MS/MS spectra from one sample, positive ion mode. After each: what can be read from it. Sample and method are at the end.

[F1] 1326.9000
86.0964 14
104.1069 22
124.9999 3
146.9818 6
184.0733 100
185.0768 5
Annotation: Small ions: 104.1069 C5H14NO+, 86.0964 C5H12N+. Retention 5.1 min.

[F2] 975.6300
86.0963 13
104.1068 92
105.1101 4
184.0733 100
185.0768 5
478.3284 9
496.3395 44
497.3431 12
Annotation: Small ions: 104.1068 C5H14NO+, 86.0963 C5H12N+. Retention 5.2 min.

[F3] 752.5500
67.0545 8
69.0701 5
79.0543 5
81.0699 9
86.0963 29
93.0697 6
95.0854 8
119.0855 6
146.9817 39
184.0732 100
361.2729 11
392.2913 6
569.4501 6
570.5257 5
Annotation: Small ions: 119.0855 C9H11+, 95.0854 C7H11+, 93.0697 C7H9+, 86.0963 C5H12N+, 81.0699 C6H9+, 79.0543 C6H7+, 69.0701 C5H9+, 67.0545 C5H7+. Retention 5.2 min.

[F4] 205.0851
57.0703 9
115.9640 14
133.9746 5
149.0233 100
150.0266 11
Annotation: Likely formula C12H12O3 ([M+H]+, ion C12H13O3+). A better scan would help confirm this. Retention 5.3 min.
Peak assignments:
m/z 57.0703 C4H9+
m/z 149.0233 C8H5O3+ (C4H8 lost)

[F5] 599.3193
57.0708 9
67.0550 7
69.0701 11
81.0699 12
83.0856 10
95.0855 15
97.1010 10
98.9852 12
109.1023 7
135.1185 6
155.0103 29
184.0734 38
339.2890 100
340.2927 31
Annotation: Small ions: 97.1010 C7H13+, 95.0855 C7H11+, 83.0856 C6H11+, 81.0699 C6H9+, 69.0701 C5H9+, 67.0550 C5H7+, 57.0708 C4H9+. Retention 5.3 min.

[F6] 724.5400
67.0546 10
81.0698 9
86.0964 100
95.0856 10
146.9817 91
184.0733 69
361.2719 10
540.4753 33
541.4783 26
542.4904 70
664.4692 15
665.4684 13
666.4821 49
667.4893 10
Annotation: Neutral losses: C3H9N to 665.4684. Small ions: 95.0856 C7H11+, 86.0964 C5H12N+, 81.0698 C6H9+, 67.0546 C5H7+. Retention 5.4 min.

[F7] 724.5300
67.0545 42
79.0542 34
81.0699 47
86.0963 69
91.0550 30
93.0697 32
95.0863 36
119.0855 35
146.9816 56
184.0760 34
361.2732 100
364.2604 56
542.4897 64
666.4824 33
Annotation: Ion formula probably C41H75NO7P+. Class: Glycerophospholipids. Retention 5.6 min.
Peak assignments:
m/z 67.0545 C5H7+
m/z 79.0542 C6H7+
m/z 81.0699 C6H9+
m/z 86.0963 C5H12N+
m/z 91.0550 C7H7+
m/z 93.0697 C7H9+
m/z 95.0863 C7H11+
m/z 119.0855 C9H11+
m/z 184.0760 C12H10NO+
m/z 361.2732 C23H37O3+
m/z 364.2604 C18H39NO4P+
m/z 666.4824 C38H69NO6P+ (C3H6O lost)

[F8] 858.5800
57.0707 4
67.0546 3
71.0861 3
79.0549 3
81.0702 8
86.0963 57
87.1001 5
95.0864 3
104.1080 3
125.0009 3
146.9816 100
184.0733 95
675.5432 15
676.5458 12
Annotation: Small ions: 86.0963 C5H12N+, 81.0702 C6H9+. Retention 5.9 min.

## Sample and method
Organism: Homo sapiens
Acquired on: Q Exactive
Study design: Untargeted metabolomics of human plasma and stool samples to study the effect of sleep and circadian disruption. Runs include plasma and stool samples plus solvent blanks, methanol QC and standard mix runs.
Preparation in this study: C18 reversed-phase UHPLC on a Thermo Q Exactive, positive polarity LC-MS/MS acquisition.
Material: blood plasma
Method: C18 RP-UHPLC, positive mode, Q Exactive
Project: ONR HumanStudy
